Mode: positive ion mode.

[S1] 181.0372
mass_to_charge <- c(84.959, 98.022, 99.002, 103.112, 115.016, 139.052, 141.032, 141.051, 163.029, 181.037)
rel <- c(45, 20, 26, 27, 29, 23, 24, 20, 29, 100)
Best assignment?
No annotation. Retention 5.7 min.

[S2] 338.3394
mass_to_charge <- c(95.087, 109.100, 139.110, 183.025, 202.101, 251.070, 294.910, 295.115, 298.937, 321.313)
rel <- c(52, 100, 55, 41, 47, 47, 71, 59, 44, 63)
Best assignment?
Mass differences fit NH3 to 321.313. Small ions: 95.087 C7H11+. Retention 9.1 min.

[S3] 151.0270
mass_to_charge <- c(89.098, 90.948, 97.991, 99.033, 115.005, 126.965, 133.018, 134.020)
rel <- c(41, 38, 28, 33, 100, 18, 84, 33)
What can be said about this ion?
Mass differences fit 2 H2O to 115.005. Retention 6.2 min.

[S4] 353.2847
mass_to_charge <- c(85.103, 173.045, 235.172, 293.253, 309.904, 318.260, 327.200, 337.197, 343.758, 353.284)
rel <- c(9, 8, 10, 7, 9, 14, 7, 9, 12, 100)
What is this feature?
Small ions: 85.103 C6H13+. Retention 7.3 min.

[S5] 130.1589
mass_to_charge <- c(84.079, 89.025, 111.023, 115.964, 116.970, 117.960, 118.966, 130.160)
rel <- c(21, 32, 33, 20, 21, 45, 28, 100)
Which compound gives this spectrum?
Best ion formula, uncertain: C8H20N+. Much of the strong signal is not assigned to this ion. Retention 8.5 min.

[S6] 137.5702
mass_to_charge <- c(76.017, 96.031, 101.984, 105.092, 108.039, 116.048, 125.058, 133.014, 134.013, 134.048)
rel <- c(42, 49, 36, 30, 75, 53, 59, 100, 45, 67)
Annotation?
No confident match or formula. Retention 6.5 min.

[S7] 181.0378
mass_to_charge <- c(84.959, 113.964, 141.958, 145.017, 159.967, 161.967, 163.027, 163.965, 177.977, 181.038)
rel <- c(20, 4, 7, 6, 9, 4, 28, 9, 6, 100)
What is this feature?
Mass differences fit H2O to 163.027, 2 H2O to 145.017. Retention 10.0 min.

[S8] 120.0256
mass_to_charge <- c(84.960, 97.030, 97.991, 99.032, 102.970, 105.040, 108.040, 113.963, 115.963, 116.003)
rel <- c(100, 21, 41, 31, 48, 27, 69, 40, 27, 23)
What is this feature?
Reads as inorganic or metal-containing ion. This scan alone may not settle the call. Estimated probability 0.77. Retention 10.0 min.

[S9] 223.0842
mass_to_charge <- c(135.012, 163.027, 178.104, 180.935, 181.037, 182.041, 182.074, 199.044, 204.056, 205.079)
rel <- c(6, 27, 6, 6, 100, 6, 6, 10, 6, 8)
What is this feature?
Reads as metal adduct ion. Estimated probability 0.83. Retention 6.0 min.

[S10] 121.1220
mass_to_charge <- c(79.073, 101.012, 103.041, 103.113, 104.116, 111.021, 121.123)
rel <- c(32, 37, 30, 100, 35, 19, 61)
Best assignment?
Mass differences fit H2O to 103.113. Small ions: 103.113 C6H15O+. Retention 7.6 min.

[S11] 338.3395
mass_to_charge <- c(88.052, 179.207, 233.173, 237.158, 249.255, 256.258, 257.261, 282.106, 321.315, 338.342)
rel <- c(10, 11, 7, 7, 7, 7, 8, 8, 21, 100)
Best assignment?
Composition C22H44NO+; not identified further. This scan alone may not settle the call. Retention 8.2 min.

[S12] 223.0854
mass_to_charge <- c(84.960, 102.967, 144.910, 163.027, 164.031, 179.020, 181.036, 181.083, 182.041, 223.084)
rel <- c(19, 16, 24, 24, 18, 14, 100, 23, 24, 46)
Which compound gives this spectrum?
Reads as metal adduct ion. This scan alone may not settle the call. Estimated probability 0.81. Retention 6.7 min.

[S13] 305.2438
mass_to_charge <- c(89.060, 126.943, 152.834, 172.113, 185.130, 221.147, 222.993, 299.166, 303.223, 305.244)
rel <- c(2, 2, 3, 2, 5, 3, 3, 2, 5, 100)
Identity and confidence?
Best ion formula, uncertain: C18H34NaO2+. Another ion of the same compound would help confirm this. Retention 7.5 min.

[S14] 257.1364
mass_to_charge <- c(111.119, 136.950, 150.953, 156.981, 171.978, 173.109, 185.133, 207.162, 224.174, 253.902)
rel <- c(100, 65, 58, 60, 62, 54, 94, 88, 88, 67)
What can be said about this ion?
Small ions: 111.119 C8H15+. Retention 7.9 min.

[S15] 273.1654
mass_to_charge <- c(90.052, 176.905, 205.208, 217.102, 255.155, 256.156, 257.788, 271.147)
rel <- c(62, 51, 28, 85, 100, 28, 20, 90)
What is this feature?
Mass differences fit H2O to 255.155, C4H8 to 217.102. Retention 8.9 min.

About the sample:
MS platform: maXis
Study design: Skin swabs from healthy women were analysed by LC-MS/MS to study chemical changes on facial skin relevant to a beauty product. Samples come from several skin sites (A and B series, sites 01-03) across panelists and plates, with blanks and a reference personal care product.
Method: C18 reverse phase, ESI positive, maXis
Run type: blank
Study: Shiseido skin samples
